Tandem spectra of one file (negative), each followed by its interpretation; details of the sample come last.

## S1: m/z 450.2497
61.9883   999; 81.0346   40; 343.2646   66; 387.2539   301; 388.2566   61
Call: Best ion formula, uncertain: C24H36NO7-. Energy setting: 27.5.
Assigned peaks: m/z 343.2646 C23H35O2- | m/z 81.0346 C5H5O-

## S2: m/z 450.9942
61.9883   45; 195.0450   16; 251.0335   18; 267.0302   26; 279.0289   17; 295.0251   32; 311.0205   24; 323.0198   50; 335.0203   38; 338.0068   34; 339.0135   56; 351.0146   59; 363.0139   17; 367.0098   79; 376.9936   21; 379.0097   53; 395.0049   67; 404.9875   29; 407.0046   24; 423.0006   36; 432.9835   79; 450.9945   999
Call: The ion is C21H7O12-. Energy setting: 27.5.

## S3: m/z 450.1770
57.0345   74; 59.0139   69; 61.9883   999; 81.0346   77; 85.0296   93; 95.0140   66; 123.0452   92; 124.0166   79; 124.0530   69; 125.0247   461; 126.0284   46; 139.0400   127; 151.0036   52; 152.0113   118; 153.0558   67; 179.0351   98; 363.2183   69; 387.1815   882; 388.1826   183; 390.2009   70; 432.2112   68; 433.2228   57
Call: Tentative formulas, best first: C22H28NO9-, score 0.81. If C22H28NO9-: peaks explained: 179.0351 C9H7O4-, 153.0558 C8H9O3-, 139.0400 C7H7O3-, 125.0247 C6H5O3-, 123.0452 C7H7O2-, 95.0140 C5H3O2-, 85.0296 C4H5O2-, 81.0346 C5H5O-, 59.0139 C2H3O2-, 57.0345 C3H5O-. Energy setting: 27.5.

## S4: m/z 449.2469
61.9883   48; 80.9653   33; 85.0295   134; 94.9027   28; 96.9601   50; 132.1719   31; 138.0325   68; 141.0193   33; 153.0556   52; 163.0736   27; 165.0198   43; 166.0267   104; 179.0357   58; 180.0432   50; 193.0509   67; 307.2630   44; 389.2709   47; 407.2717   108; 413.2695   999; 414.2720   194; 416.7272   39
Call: Best ion formula, uncertain: C26H38ClO4-. Energy setting: 27.5.
Assigned peaks: m/z 413.2695 C26H37O4- | m/z 389.2709 C24H37O4- | m/z 193.0509 C10H9O4- | m/z 179.0357 C9H7O4- | m/z 166.0267 C8H6O4-• | m/z 165.0198 C8H5O4- | m/z 153.0556 C8H9O3- | m/z 85.0295 C4H5O2-

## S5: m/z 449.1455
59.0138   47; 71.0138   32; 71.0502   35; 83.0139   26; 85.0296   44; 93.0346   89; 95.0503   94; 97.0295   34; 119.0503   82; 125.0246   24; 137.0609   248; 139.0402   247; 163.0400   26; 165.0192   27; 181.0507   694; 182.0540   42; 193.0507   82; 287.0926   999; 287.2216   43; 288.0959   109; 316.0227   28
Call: Likely formula C22H26O10 ([M-H]-, ion C22H25O10-). Energy setting: 27.5.
Assigned peaks: m/z 287.0926 C16H15O5- | m/z 193.0507 C10H9O4- | m/z 181.0507 C9H9O4- | m/z 139.0402 C7H7O3- | m/z 137.0609 C8H9O2- | m/z 119.0503 C8H7O- | m/z 95.0503 C6H7O- | m/z 93.0346 C6H5O- | m/z 85.0296 C4H5O2- | m/z 59.0138 C2H3O2-
Ranked candidates for C22H26O10 [M-H]-: Cc1c(O)cc(OC2OC(CO)C(O)C(O)C2O)c(C(=O)CCc2ccc(O)cc2)c1O, p=6% | Cc1c(OC2OC(CO)C(O)C(O)C2O)cc(O)c(C(=O)CCc2ccc(O)cc2)c1O (in silico), p=5% | none of these, p=89%

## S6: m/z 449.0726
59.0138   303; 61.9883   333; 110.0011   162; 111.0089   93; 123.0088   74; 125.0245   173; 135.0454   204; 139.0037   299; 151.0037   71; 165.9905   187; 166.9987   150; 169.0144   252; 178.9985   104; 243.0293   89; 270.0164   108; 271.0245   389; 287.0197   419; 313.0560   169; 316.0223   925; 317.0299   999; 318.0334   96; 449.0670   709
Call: Losses from the precursor: C5H8O4 to 317.0299, C6H10O5 to 287.0197. Low-mass fragments fit 125.0245 C6H5O3-, 111.0089 C5H3O3-, 59.0138 C2H3O2-. Energy setting: 27.5.

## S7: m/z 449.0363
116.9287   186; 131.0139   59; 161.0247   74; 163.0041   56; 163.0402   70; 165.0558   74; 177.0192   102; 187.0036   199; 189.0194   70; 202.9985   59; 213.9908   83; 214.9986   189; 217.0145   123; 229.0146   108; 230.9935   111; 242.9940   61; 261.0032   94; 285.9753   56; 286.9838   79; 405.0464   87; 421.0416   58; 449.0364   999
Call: Losses from the precursor: CO to 421.0416, CO2 to 405.0464, C6H10O5 to 286.9838. Energy setting: 27.5.

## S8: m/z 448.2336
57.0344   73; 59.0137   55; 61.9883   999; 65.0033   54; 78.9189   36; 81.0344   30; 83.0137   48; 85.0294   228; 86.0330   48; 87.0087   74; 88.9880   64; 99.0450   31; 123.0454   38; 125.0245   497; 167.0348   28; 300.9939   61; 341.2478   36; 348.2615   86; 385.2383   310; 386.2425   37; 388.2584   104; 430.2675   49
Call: Tentative formulas, best first: C24H34NO7-, score 0.56. If C24H34NO7-: fragments: 125.0245 C6H5O3-, 88.9880 C2HO4-, 87.0087 C3H3O3-, 85.0294 C4H5O2-, 83.0137 C4H3O2-, 65.0033 C4HO-, 59.0137 C2H3O2-, 57.0344 C3H5O-. Energy setting: 27.5.

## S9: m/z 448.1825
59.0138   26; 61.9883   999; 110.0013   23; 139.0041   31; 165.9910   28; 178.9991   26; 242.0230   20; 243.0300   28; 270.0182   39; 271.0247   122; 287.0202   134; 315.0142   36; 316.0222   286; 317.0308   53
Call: Tentative formulas, best first: C19H30NO11-, score 0.62. Energy setting: 27.5.

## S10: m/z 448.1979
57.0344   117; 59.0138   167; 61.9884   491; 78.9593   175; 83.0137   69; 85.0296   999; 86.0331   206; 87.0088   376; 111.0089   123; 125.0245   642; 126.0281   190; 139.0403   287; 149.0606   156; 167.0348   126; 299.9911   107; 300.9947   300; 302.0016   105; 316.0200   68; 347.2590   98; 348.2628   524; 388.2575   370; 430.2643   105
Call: Best ion formula, uncertain: C23H30NO8-. Energy setting: 27.5.
Assigned peaks: m/z 167.0348 C8H7O4- | m/z 149.0606 C9H9O2- | m/z 139.0403 C7H7O3- | m/z 125.0245 C6H5O3- | m/z 111.0089 C5H3O3- | m/z 87.0088 C3H3O3- | m/z 85.0296 C4H5O2- | m/z 83.0137 C4H3O2- | m/z 59.0138 C2H3O2- | m/z 57.0344 C3H5O-

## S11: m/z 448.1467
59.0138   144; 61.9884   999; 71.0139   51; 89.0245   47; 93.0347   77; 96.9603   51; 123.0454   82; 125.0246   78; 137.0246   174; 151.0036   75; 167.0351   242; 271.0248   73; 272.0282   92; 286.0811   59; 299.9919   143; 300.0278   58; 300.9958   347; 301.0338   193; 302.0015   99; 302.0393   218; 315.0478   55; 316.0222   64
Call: Low-mass fragments fit 125.0246 C6H5O3-, 123.0454 C7H7O2-, 93.0347 C6H5O-, 71.0139 C3H3O2-, 59.0138 C2H3O2-. Energy setting: 27.5.

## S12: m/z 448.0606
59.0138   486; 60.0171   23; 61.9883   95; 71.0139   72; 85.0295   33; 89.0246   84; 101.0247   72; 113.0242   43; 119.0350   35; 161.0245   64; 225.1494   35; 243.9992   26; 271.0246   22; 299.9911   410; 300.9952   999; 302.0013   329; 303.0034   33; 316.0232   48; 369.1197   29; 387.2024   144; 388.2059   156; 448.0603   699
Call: Low-mass fragments fit 101.0247 C4H5O3-, 89.0246 C3H5O3-, 71.0139 C3H3O2-, 59.0138 C2H3O2-. Energy setting: 27.5.

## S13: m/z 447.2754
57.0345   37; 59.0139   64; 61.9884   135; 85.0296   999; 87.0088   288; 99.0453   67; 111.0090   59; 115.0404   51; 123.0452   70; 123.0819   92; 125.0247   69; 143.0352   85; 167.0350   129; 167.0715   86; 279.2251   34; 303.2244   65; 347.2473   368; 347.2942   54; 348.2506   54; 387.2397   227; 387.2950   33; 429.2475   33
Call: Best ion formula, uncertain: C26H39O6-. Energy setting: 27.5.
Assigned peaks: m/z 167.0715 C9H11O3- | m/z 167.0350 C8H7O4- | m/z 143.0352 C6H7O4- | m/z 125.0247 C6H5O3- | m/z 123.0819 C8H11O- | m/z 123.0452 C7H7O2- | m/z 115.0404 C5H7O3- | m/z 111.0090 C5H3O3- | m/z 99.0453 C5H7O2- | m/z 87.0088 C3H3O3- | m/z 85.0296 C4H5O2- | m/z 59.0139 C2H3O2-

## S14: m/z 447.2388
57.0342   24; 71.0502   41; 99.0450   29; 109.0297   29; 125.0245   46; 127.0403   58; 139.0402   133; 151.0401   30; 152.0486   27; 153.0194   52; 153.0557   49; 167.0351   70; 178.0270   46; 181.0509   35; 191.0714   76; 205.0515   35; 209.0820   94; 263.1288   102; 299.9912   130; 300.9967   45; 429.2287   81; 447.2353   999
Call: Losses from the precursor: H2O to 429.2287. Low-mass fragments fit 153.0557 C8H9O3-, 153.0194 C7H5O4-, 151.0401 C8H7O3-, 139.0402 C7H7O3-, 127.0403 C6H7O3-, 125.0245 C6H5O3-, 109.0297 C6H5O2-, 99.0450 C5H7O2-, 71.0502 C4H7O-, 57.0342 C3H5O-. Energy setting: 27.5.

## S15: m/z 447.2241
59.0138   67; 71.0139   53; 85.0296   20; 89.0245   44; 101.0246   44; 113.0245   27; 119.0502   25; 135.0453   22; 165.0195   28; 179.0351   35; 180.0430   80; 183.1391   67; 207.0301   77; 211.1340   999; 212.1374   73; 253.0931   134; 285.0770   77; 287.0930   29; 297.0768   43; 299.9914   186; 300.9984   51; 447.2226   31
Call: Likely formula C21H36O10 ([M-H]-, ion C21H35O10-). Energy setting: 27.5.
Assigned peaks: m/z 447.2226 C21H35O10- precursor | m/z 253.0931 C9H17O8- | m/z 211.1340 C12H19O3- | m/z 207.0301 C10H7O5- | m/z 183.1391 C11H19O2- | m/z 101.0246 C4H5O3- | m/z 89.0245 C3H5O3- | m/z 71.0139 C3H3O2- | m/z 59.0138 C2H3O2-

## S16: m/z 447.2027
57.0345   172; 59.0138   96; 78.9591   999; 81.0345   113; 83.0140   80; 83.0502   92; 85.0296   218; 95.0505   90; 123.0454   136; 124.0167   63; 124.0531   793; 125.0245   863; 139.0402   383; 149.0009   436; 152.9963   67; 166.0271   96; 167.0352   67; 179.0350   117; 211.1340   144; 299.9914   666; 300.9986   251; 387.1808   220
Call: Best ion formula, uncertain: C24H31O8-. Energy setting: 27.5.
Assigned peaks: m/z 211.1340 C12H19O3- | m/z 179.0350 C9H7O4- | m/z 167.0352 C8H7O4- | m/z 139.0402 C7H7O3- | m/z 125.0245 C6H5O3- | m/z 124.0531 C7H8O2-• | m/z 123.0454 C7H7O2- | m/z 95.0505 C6H7O- | m/z 85.0296 C4H5O2- | m/z 83.0502 C5H7O- | m/z 83.0140 C4H3O2- | m/z 81.0345 C5H5O- | m/z 59.0138 C2H3O2- | m/z 57.0345 C3H5O-

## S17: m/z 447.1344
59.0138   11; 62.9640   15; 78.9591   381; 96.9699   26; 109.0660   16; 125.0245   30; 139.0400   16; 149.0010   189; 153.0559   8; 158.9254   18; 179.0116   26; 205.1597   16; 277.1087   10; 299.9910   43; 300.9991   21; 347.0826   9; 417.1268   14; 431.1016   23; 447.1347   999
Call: Best ion formula, uncertain: C19H29O8P2-. Energy setting: 27.5.
Assigned peaks: m/z 447.1347 C19H29O8P2- precursor | m/z 205.1597 C14H21O- | m/z 179.0116 C5H8O5P- | m/z 149.0010 C4H6O4P- | m/z 139.0400 C7H7O3- | m/z 125.0245 C6H5O3- | m/z 109.0660 C7H9O- | m/z 96.9699 H2O4P- | m/z 78.9591 O3P-
Ranked candidates for C19H30O8P2 [M-H]-: CC(C)(C)c1ccc(OP2(=O)OCC3(COP(=O)(O)OC3)CO2)c(C(C)(C)C)c1, p=47% | none of these, p=53%

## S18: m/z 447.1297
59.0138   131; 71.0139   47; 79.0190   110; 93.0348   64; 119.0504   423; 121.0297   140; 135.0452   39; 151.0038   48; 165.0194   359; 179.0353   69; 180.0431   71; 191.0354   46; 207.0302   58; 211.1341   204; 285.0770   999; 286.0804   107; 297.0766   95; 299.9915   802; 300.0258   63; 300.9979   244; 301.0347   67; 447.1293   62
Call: Tentatively Sakuranin, COc1cc2c(c(OC3OC(CO)C(O)C(O)C3O)c1)C(=O)CC(c1ccc(O)cc1)O2 or a related isomer (C22H24O10, [M-H]-). Energy setting: 27.5.
Assigned peaks: m/z 447.1293 C22H23O10- precursor | m/z 297.0766 C17H13O5- | m/z 285.0770 C16H13O5- | m/z 207.0302 C10H7O5- | m/z 191.0354 C10H7O4- | m/z 179.0353 C9H7O4- | m/z 165.0194 C8H5O4- | m/z 121.0297 C7H5O2- | m/z 119.0504 C8H7O- | m/z 93.0348 C6H5O- | m/z 79.0190 C5H3O- | m/z 71.0139 C3H3O2- | m/z 59.0138 C2H3O2-

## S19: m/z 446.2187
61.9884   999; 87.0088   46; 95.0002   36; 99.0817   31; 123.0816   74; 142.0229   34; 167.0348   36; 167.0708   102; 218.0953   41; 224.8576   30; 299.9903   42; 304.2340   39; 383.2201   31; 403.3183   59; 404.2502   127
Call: Best ion formula, uncertain: C24H32NO7-. Energy setting: 27.5.
Assigned peaks: m/z 167.0708 C9H11O3- | m/z 123.0816 C8H11O- | m/z 87.0088 C3H3O3-

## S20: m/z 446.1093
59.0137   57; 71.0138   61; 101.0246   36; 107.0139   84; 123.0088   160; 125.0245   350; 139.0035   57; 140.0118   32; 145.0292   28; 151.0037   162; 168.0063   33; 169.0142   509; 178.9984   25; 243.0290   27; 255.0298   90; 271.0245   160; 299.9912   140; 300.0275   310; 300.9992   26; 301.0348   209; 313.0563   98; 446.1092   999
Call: Tentatively N#CC(OC1OC(COC(=O)c2cc(O)c(O)c(O)c2)C(O)C(O)C1O)c1ccccc1 or a related isomer (C21H21NO10, [M-H]-). Energy setting: 27.5.
Assigned peaks: m/z 446.1092 C21H20NO10- precursor | m/z 313.0563 C13H13O9- | m/z 300.0275 C15H8O7-• | m/z 169.0142 C7H5O5- | m/z 145.0292 C9H5O2- | m/z 125.0245 C6H5O3- | m/z 101.0246 C4H5O3- | m/z 71.0138 C3H3O2- | m/z 59.0137 C2H3O2-
Ranked candidates for C21H21NO10 [M-H]-: N#CC(OC1OC(COC(=O)c2cc(O)c(O)c(O)c2)C(O)C(O)C1O)c1ccccc1, p=13% | none of these, p=87%

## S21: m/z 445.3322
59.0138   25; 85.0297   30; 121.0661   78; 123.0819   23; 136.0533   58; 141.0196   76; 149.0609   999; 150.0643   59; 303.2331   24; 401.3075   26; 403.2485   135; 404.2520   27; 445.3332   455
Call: Tentative formulas, best first: C28H45O4-, score 0.79. The first would be C28H46O4 as [M-H]-. If C28H45O4-: fragments: 149.0609 C9H9O2-, 141.0196 C6H5O4-, 121.0661 C8H9O-. Energy setting: 27.5.

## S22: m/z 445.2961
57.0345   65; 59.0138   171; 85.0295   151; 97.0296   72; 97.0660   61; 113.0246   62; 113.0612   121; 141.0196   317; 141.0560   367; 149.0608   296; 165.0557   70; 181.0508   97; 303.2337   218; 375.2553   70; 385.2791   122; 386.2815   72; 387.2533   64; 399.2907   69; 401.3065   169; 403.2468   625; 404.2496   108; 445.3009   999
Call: Losses from the precursor: CO2 to 401.3065, CH2O2 to 399.2907. Low-mass fragments fit 141.0560 C7H9O3-, 141.0196 C6H5O4-, 113.0612 C6H9O2-, 113.0246 C5H5O3-, 97.0660 C6H9O-, 97.0296 C5H5O2-, 85.0295 C4H5O2-, 59.0138 C2H3O2-, 57.0345 C3H5O-. Energy setting: 27.5.

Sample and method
Species named by the depositors: Syzygium hancei
Mass spectrometer: Q Exactive
Data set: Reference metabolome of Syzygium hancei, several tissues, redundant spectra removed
